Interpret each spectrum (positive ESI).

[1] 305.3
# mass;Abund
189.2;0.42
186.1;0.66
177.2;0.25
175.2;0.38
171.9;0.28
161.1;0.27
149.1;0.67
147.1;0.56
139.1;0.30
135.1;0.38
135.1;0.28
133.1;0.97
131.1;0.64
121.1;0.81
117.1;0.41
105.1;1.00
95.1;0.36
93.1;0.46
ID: Tentative composition C20H33O2+. Elutes at 464 s.

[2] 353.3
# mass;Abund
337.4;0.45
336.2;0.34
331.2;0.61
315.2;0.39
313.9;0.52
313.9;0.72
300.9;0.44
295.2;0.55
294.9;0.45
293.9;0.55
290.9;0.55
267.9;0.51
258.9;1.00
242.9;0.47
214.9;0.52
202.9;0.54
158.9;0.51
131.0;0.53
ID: Tentative composition C19H38NaO4+. This ion alone may not settle the call. Elutes at 451 s.

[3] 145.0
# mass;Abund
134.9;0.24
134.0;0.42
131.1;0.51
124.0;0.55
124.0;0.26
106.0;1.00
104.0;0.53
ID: Reads as inorganic or metal-containing ion. This scan alone may not settle the call. Elutes at 464 s.

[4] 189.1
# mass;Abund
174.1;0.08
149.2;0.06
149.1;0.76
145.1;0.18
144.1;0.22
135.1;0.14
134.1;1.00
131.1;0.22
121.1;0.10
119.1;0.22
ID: Ion C12H17N2+, likely [M+H]+ of C12H16N2; structure open. Elutes at 560 s.

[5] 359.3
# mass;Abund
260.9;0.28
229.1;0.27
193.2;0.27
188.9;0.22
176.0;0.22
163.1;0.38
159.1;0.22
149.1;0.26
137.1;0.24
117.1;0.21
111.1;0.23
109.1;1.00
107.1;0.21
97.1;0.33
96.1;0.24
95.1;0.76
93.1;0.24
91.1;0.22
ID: Tentative composition C21H43O4+. Elutes at 495 s.

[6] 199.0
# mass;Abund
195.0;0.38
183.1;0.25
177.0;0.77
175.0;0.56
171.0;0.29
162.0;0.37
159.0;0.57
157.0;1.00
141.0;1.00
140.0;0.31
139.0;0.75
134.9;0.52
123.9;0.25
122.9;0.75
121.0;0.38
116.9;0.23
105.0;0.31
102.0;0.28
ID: Reads as inorganic or metal-containing ion. Elutes at 433 s.

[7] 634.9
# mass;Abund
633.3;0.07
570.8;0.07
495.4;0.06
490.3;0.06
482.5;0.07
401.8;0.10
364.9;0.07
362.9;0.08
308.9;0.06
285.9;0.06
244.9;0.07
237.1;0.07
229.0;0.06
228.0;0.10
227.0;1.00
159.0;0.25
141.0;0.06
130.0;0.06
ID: Reads as inorganic or metal-containing ion. Elutes at 591 s.

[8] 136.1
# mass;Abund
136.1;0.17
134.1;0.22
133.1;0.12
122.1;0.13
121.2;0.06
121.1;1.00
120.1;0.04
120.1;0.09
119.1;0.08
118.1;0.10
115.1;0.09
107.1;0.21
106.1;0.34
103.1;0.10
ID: The ion is C9H14N+. Elutes at 542 s.

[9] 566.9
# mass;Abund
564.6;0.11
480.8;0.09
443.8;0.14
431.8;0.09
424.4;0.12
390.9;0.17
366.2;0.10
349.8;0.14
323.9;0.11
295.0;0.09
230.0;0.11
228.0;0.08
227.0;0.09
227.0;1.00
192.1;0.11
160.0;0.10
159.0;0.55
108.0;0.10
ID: Reads as inorganic or metal-containing ion. Elutes at 585 s.

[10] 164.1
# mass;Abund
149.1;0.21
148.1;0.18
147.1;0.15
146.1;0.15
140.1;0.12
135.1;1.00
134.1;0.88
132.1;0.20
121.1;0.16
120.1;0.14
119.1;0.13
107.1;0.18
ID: Ion C11H18N+, likely [M+H]+ of C11H17N; structure open. This scan alone may not settle the call. Elutes at 516 s.

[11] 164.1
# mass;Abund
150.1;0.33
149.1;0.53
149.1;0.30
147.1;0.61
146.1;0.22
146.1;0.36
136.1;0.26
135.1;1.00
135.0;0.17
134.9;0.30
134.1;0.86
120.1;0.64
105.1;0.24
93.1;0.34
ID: Tentative composition C11H18N+. Elutes at 534 s.

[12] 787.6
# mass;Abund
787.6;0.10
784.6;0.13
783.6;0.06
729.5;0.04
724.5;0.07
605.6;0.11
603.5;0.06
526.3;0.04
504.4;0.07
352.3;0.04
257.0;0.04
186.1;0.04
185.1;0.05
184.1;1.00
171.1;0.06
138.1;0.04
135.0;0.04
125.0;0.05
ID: Tentative composition C44H85NO8P+. What was isolated is the M+1 isotope of that ion. Elutes at 448 s.

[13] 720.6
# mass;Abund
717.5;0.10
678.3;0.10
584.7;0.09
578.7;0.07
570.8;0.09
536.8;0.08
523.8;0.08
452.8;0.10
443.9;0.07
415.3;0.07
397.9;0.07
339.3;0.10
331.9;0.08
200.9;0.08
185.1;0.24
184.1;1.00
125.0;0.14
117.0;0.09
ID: Likely the lipid PC O-32:0 (C40H82NO7P, [M+H]+). Elutes at 438 s.

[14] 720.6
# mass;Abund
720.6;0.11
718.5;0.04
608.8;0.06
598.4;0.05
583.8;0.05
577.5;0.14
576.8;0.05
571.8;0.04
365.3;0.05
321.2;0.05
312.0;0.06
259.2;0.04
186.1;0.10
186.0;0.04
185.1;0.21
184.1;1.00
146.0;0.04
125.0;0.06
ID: Ion C40H83NO7P+, likely [M+H]+ of C40H82NO7P; structure open. Likely class: Glycerophospholipids. Elutes at 485 s.

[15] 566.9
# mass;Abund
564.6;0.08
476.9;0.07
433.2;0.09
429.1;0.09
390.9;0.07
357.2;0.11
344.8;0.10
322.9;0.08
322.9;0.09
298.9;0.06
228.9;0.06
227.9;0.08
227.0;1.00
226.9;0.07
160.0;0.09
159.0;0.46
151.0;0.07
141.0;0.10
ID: Reads as inorganic or metal-containing ion. Elutes at 586 s.

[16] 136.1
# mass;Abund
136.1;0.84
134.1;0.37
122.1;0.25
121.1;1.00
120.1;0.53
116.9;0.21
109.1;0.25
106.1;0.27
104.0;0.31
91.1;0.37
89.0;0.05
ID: The ion is C9H14N+. Elutes at 443 s.

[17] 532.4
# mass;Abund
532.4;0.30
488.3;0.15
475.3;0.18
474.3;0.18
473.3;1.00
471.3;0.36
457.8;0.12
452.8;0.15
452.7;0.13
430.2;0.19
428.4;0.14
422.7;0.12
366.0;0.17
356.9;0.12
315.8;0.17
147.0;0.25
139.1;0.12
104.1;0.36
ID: Tentative composition C26H56NNaO6P+. This ion alone may not settle the call. Elutes at 424 s.

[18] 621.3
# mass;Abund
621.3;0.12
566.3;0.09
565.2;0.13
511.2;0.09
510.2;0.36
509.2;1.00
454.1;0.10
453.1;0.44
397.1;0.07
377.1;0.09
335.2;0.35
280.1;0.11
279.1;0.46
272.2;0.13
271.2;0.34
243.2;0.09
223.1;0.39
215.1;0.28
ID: Ion C33H51O7P2+, likely [M+H]+ of C33H50O7P2; structure open. Elutes at 544 s.

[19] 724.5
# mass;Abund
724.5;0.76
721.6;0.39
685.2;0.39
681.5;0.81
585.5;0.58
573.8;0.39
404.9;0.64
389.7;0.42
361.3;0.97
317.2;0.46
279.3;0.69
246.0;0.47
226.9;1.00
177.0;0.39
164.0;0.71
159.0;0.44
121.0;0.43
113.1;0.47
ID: Tentative composition C39H76NNaO7P+. This ion alone may not settle the call. Elutes at 580 s.

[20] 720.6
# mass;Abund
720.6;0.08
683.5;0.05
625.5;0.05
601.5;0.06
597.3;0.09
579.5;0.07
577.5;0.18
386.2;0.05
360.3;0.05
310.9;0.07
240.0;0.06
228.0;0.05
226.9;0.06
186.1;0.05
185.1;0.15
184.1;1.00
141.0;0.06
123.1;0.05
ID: Likely the lipid PC O-32:0 (C40H82NO7P, [M+H]+). This scan alone may not settle the call. Elutes at 509 s.

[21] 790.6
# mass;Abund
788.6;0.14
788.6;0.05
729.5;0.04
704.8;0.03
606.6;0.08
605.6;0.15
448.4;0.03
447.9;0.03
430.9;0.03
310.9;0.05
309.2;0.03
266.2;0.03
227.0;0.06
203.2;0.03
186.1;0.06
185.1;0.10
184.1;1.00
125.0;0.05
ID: Tentative composition C42H81NO10P+. Elutes at 585 s.

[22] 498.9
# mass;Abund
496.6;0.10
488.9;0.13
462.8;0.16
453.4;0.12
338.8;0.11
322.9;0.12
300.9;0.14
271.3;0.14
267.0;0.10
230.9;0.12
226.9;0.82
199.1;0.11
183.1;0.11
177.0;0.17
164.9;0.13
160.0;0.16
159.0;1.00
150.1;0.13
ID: Reads as inorganic or metal-containing ion. Elutes at 582 s.

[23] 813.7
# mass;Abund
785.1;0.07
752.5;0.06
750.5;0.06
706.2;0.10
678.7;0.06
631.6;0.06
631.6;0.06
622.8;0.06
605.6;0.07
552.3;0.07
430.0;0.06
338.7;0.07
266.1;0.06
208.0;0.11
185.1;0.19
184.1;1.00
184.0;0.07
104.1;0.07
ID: Likely the lipid SM 42:2;O2 (C47H93N2O6P, [M+H]+). Elutes at 428 s.

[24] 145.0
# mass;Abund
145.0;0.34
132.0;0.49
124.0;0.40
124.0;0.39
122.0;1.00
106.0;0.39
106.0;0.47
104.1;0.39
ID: Reads as inorganic or metal-containing ion. Elutes at 493 s.

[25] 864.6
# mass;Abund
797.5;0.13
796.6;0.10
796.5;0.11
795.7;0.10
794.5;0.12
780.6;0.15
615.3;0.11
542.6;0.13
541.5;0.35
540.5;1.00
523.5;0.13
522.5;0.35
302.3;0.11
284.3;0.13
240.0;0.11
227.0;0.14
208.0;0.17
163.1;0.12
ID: Tentative composition C46H90NO13+. This scan alone may not settle the call. Elutes at 576 s.

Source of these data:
Organism: Homo sapiens
Mass spectrometer: maXis
Preparation in this study: Sputum extracted sequentially with ethyl acetate then methanol, dried, redissolved in methanol. Bruker maXis qTOF, water/acetonitrile gradient with 0.1% formic acid, positive mode data-dependent MS/MS.
Method: maXis qTOF, positive mode
Clinical group: cystic fibrosis
Extract: ethyl acetate then methanol
Material: sputum
Data set: 4y longitudinal
Accession: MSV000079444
